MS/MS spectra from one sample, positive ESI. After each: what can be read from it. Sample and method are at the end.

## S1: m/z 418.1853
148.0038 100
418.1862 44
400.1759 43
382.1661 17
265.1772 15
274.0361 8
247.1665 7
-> Neutral losses: H2O to 400.1759, 2 H2O to 382.1661. Candidate ion formulas, none certain: C17H33NNaO7S+, score 0.65. The first would be C17H33NO7S as [M+Na]+. Under C17H33NNaO7S+: fragments: 400.1759 C17H31NNaO6S+, 274.0361 C8H13NNaO6S+, 265.1772 C14H26NaO3+. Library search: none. Retention time: 268 s.

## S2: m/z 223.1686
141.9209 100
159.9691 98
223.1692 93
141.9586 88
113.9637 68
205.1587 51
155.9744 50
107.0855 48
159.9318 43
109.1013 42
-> Neutral losses: H2O to 205.1587. Peaks explained: 205.1587 C14H21O+, 109.1013 C8H13+, 107.0855 C8H11+. Ion formula probably C14H23O2+. Much of the strong signal is not assigned to this ion. Retention time: 270 s.

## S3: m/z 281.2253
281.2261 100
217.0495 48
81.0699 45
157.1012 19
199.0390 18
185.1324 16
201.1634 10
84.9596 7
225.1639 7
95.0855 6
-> Neutral losses: C4H8 to 225.1639. Fragment formulas: 225.1639 C17H21+, 201.1634 C15H21+, 185.1324 C14H17+, 157.1012 C12H13+, 95.0855 C7H11+, 81.0699 C6H9+. Composition C21H29+; not identified further. Retention time: 270 s.

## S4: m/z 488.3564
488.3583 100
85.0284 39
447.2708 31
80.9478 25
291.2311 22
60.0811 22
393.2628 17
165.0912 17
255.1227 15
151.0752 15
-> By mass alone: 165.0912 C10H13O2+, 85.0284 C4H5O2+, 60.0811 C3H10N+. Commonly read as 85.0284 (the acylcarnitine marker), though other structures fit. Formula: undetermined. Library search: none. Retention time: 294 s.

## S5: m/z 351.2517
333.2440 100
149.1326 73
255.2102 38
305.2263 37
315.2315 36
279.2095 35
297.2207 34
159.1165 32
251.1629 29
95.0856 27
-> Neutral losses: 2 H2O to 315.2315, 3 H2O to 297.2207. Likely formula C21H34O4 ([M+H]+, ion C21H35O4+). Retention time: 297 s.
Structure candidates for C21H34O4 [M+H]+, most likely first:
Tetrahydrocorticosterone, CC12CC(O)C3C(CCC4CC(O)CCC43C)C1CCC2C(=O)CO 23%
Pregnanetriolone, CC(O)C1(O)CCC2C3CCC4CC(O)CCC4(C)C3C(=O)CC21C 13%
3,16,17-trihydroxy-17-acetyl-androstane, CC(=O)C1(O)C(O)CC2C3CCC4CC(O)CCC4(C)C3CCC21C 4%
Tetrahydrodeoxycortisol, CC12CCC(O)CC1CCC1C2CCC2(C)C1CCC2(O)C(=O)CO 3%
something else 57%

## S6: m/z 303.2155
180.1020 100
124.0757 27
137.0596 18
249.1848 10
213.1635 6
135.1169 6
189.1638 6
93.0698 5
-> Main product ions: 249.1848 C16H25O2+, 213.1635 C16H21+, 137.0596 C8H9O2+. Ion formula probably C16H31O5+. Much of the strong signal is not assigned to this ion. Retention time: 317 s.

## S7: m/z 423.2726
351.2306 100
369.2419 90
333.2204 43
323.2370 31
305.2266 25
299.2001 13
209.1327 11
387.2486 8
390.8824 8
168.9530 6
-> Neutral losses: 3 H2O to 369.2419. Main product ions: 369.2419 C24H33O3+, 351.2306 C24H31O2+, 333.2204 C24H29O+, 323.2370 C23H31O+, 305.2266 C23H29+, 209.1327 C16H17+. Likely formula C24H38O6 ([M+H]+, ion C24H39O6+). Likely class: Steroids and steroid derivatives. Retention time: 320 s.
Structure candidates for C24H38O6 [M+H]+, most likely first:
CC(CCC(=O)O)C1CCC2C3C(=O)C(O)C4CC(O)CCC4(C)C3CC(O)C12C 11%
CC(CCC(=O)O)C1CCC2C3C(O)CC4CC(O)CCC4(C)C3C(=O)C(O)C12C 11%
something else 78%

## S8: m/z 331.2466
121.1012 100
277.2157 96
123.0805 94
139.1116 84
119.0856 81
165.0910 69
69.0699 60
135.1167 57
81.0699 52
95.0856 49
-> Neutral losses: 3 H2O to 277.2157. Assigned ions: 277.2157 C18H29O2+, 139.1116 C9H15O+, 123.0805 C8H11O+, 121.1012 C9H13+. Likely formula C18H34O5 ([M+H]+, ion C18H35O5+). Retention time: 335 s.

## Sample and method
Source: Panthera leo
Acquired on: Q Exactive
Extract: 50% methanol
Material: feces
Method: LC-MS/MS, Q Exactive, DDA
Data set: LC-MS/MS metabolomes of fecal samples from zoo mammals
